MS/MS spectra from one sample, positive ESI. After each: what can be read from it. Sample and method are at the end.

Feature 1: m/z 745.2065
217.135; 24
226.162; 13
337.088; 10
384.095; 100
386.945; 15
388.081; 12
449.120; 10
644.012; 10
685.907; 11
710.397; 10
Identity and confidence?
[2M+Na]+ of C17H19N3O4S, probably Omeprazole sulfone, COc1ccc2nc(S(=O)(=O)Cc3ncc(C)c(OC)c3C)[nH]c2c1. Class: Benzimidazoles. Another ion of the same compound would help confirm this. Elutes at 3.0 min.

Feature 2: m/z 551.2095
116.069; 9
124.078; 9
132.987; 9
248.095; 10
299.240; 9 (C21H31O+)
369.980; 17
375.175; 100 (C19H28NaO6+)
376.188; 18
377.255; 9
551.210; 35 (C25H36NaO12+ precursor)
What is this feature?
Tentative composition C25H36NaO12+. Elutes at 3.2 min.

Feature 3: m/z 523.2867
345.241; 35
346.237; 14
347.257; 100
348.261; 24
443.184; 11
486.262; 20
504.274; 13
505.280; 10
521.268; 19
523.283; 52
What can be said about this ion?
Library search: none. No confident formula. Mass differences fit C6H8O6 to 347.257. Elutes at 3.5 min.

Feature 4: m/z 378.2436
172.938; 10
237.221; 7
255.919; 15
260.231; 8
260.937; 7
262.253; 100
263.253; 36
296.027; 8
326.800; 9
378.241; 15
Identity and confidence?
Ion formula C18H37NO5P+; adduct and structure open. This scan alone may not settle the call. Much of the strong signal is not assigned to this ion. Elutes at 3.8 min.

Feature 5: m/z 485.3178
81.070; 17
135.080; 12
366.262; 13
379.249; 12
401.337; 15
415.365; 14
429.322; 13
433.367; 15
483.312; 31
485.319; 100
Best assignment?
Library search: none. No confident formula. Fragments with one fitting formula: 81.070 C6H9+. Elutes at 4.8 min.

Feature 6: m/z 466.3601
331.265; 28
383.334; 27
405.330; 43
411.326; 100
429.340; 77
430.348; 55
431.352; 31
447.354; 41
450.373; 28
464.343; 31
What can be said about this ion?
Tentative composition C28H49O5+. The selected precursor is its M+1 isotope peak. Elutes at 5.0 min.

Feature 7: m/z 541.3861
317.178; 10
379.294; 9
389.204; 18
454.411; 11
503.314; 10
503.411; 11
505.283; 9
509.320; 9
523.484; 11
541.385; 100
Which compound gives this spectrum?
Tentative composition C32H54NaO5+. Another ion of the same compound would help confirm this. Elutes at 5.1 min.

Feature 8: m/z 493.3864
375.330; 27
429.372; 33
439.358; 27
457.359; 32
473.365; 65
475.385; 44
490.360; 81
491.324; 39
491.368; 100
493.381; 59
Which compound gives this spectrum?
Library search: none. No confident formula. Mass differences fit 3 H2O to 439.358, CH2O2 + H2O to 429.372. Elutes at 5.2 min.

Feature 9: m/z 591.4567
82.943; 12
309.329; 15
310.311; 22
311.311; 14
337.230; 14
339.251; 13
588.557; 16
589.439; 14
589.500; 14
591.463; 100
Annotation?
Tentative composition C36H63O6+. This scan alone may not settle the call. Much of the strong signal is not assigned to this ion. Elutes at 6.2 min.

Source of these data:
Organism: Homo sapiens
Instrument: maXis
Study: DrugMetabolism
Tags: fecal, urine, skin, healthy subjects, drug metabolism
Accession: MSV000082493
